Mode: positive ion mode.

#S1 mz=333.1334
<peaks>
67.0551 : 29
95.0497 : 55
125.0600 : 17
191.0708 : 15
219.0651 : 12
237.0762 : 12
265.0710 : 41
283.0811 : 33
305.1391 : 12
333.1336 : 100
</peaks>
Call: By mass alone: 125.0600 C7H9O2+, 95.0497 C6H7O+. Observed at 3.4 min.

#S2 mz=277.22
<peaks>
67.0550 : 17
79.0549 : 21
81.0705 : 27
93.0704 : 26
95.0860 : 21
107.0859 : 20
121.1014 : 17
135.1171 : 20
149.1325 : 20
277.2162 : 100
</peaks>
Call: No annotation. Observed at 3.4 min.

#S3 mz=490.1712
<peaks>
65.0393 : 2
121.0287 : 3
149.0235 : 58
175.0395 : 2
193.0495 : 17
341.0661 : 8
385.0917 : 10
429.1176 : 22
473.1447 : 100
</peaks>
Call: Unknown. Observed at 3.5 min.

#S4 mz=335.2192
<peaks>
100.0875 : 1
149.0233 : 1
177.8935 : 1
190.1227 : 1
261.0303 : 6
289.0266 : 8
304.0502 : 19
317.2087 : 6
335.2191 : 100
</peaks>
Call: By mass alone: 100.0875 C4H10N3+. Observed at 3.5 min.

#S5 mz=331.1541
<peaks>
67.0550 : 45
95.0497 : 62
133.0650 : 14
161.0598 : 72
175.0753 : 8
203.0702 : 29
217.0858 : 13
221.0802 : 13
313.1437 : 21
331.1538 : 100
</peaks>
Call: By mass alone: 95.0497 C6H7O+. Observed at 3.6 min.

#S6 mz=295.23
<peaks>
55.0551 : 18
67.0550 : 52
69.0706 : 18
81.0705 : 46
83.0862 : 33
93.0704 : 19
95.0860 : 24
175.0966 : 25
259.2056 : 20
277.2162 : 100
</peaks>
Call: By mass alone: 95.0860 C7H11+, 93.0704 C7H9+, 81.0705 C6H9+. Observed at 3.6 min.

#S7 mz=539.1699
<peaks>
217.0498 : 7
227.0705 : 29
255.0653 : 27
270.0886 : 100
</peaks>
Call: The ion at 270.0886 would be the monomer if this is a proton-bound dimer. Observed at 3.6 min.

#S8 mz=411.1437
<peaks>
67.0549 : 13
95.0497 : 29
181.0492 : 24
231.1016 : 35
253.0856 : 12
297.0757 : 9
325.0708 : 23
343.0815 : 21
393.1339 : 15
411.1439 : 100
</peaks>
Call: By mass alone: 95.0497 C6H7O+. Observed at 3.6 min.

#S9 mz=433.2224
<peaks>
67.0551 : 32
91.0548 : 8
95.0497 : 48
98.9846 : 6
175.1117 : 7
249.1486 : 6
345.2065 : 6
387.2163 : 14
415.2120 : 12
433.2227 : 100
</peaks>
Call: By mass alone: 95.0497 C6H7O+, 91.0548 C7H7+. Possible markers: 91.0548 (benzyl or tropylium). Observed at 3.8 min.

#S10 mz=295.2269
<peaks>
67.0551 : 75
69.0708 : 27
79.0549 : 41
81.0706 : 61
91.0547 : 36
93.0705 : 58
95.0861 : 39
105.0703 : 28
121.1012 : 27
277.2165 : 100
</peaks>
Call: By mass alone: 121.1012 C9H13+, 105.0703 C8H9+, 95.0861 C7H11+, 93.0705 C7H9+, 91.0547 C7H7+. Possible markers: 91.0547 (benzyl or tropylium). Observed at 3.8 min.

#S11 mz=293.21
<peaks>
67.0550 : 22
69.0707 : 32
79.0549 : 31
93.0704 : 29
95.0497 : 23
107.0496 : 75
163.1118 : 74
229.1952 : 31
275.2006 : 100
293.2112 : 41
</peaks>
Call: By mass alone: 163.1118 C11H15O+, 107.0496 C7H7O+, 95.0497 C6H7O+, 93.0704 C7H9+. Observed at 3.8 min.

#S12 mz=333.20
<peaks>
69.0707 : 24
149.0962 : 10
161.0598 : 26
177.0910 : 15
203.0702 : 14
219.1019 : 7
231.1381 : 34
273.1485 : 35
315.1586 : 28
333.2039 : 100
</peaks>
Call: By mass alone: 149.0962 C10H13O+. Observed at 3.8 min.

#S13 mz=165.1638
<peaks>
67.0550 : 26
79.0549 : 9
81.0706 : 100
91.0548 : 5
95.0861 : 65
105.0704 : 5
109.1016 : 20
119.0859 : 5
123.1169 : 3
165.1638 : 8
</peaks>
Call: By mass alone: 109.1016 C8H13+, 95.0861 C7H11+. Observed at 3.9 min.

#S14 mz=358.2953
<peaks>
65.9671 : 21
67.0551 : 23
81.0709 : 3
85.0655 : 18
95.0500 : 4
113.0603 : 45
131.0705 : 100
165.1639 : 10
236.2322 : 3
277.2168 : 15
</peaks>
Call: By mass alone: 165.1639 C12H21+, 131.0705 C6H11O3+, 113.0603 C6H9O2+. Observed at 3.9 min.

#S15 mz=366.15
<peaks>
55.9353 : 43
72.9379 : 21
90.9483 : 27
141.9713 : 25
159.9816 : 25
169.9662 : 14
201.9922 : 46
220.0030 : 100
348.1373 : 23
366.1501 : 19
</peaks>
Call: Probably not a sample metabolite as such: iron adduct ion, FeC15H33NO3Cl+. Estimated probability 0.82. Observed at 3.9 min.

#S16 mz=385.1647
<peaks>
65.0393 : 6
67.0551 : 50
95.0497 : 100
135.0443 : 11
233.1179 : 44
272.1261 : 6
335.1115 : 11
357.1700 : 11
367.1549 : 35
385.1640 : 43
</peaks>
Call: By mass alone: 95.0497 C6H7O+. Observed at 4.0 min.

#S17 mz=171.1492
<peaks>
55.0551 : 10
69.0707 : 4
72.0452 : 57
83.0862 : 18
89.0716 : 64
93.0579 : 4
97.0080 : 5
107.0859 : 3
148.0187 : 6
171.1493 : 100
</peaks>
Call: By mass alone: 89.0716 C3H9N2O+. Observed at 4.0 min.

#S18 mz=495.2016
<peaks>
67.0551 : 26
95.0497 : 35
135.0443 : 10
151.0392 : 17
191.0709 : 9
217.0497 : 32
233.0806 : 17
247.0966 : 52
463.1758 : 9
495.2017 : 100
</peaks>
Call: By mass alone: 95.0497 C6H7O+. Observed at 4.0 min.

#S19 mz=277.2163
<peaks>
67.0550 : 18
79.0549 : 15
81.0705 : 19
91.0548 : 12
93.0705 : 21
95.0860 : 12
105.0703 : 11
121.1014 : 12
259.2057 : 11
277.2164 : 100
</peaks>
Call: By mass alone: 121.1014 C9H13+, 105.0703 C8H9+, 95.0860 C7H11+, 93.0705 C7H9+, 91.0548 C7H7+. Possible markers: 91.0548 (benzyl or tropylium). Observed at 4.0 min.

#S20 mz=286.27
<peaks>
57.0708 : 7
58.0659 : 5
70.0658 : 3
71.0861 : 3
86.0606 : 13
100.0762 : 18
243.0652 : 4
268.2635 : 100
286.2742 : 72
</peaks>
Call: By mass alone: 86.0606 C4H8NO+. Observed at 4.0 min.

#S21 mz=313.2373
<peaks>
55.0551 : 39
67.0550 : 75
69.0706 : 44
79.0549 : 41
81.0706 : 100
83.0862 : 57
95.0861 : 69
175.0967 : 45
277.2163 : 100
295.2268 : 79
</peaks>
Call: By mass alone: 95.0861 C7H11+, 79.0549 C6H7+. Observed at 4.1 min.

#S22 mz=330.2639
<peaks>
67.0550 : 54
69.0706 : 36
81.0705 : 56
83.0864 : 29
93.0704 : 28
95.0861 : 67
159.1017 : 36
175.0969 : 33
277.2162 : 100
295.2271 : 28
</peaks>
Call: By mass alone: 159.1017 C8H15O3+, 95.0861 C7H11+, 93.0704 C7H9+, 81.0705 C6H9+. Observed at 4.1 min.

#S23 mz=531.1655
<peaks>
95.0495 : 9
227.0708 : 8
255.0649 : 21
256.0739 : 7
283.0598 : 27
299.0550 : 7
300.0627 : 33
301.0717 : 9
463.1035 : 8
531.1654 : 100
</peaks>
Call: By mass alone: 95.0495 C6H7O+. Observed at 4.1 min.

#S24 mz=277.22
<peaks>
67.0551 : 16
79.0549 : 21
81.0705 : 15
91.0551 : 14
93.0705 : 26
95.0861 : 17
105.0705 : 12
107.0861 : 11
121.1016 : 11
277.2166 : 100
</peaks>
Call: Not annotated. Observed at 4.2 min.

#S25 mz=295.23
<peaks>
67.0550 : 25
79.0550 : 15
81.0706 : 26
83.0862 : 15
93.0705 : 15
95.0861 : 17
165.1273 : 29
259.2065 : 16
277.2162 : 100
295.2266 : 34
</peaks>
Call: By mass alone: 95.0861 C7H11+, 93.0705 C7H9+. Observed at 4.2 min.

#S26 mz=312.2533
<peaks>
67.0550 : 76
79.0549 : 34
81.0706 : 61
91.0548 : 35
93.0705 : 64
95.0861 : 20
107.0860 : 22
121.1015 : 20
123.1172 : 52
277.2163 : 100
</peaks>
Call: By mass alone: 123.1172 C9H15+, 121.1015 C9H13+, 107.0860 C8H11+, 95.0861 C7H11+, 93.0705 C7H9+, 91.0548 C7H7+. Possible markers: 91.0548 (benzyl or tropylium). Observed at 4.3 min.

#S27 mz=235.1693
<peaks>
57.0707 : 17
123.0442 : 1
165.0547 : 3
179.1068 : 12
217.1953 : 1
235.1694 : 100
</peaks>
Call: By mass alone: 123.0442 C7H7O2+. Observed at 4.4 min.

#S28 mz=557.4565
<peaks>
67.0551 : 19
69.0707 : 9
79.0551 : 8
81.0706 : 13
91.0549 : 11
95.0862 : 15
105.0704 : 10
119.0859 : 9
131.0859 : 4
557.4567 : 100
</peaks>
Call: By mass alone: 131.0859 C10H11+, 119.0859 C9H11+, 105.0704 C8H9+, 95.0862 C7H11+, 91.0549 C7H7+. Possible markers: 91.0549 (benzyl or tropylium). Observed at 4.5 min.

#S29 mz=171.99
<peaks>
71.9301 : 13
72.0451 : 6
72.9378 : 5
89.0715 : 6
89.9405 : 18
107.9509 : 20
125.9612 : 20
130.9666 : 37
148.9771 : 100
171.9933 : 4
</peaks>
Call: Likely inorganic or metal-containing ion. Estimated probability 0.80. Observed at 4.6 min.

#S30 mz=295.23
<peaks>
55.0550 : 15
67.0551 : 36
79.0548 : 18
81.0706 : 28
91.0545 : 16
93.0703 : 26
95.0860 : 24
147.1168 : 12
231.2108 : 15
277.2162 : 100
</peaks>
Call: By mass alone: 95.0860 C7H11+, 93.0703 C7H9+, 91.0545 C7H7+, 79.0548 C6H7+. Possible markers: 91.0545 (benzyl or tropylium). Observed at 4.7 min.

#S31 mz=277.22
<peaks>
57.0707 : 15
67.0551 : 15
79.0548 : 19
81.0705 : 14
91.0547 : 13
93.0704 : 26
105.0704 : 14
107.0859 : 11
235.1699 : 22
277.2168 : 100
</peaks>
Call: Not annotated. Observed at 4.7 min.

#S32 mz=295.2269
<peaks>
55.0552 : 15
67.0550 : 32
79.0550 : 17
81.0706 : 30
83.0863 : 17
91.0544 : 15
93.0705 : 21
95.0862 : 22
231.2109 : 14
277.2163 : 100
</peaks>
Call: By mass alone: 95.0862 C7H11+, 93.0705 C7H9+, 91.0544 C7H7+. Observed at 4.8 min.

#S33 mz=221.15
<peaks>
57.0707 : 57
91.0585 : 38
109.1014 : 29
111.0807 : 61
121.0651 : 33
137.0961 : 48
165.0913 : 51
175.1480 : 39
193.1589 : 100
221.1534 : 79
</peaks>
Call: The ion at 111.0807 would be the monomer if this is a proton-bound dimer. By mass alone: 111.0807 C7H11O+, 109.1014 C8H13+. Observed at 4.9 min.

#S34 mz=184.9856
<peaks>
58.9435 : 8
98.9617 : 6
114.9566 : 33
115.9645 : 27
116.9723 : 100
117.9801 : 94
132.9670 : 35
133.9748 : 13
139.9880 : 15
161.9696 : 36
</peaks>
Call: Likely inorganic or metal-containing ion. Estimated probability 0.80. Observed at 5.0 min.

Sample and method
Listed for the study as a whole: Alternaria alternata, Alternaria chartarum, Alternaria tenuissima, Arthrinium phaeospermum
MS platform: Q Exactive Plus
Preparation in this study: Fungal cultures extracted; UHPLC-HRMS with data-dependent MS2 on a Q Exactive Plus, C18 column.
This injection: method: UHPLC-HRMS ddMS2 C18 Q Exactive Plus
Title: environmental fungi dataset 01
Tags: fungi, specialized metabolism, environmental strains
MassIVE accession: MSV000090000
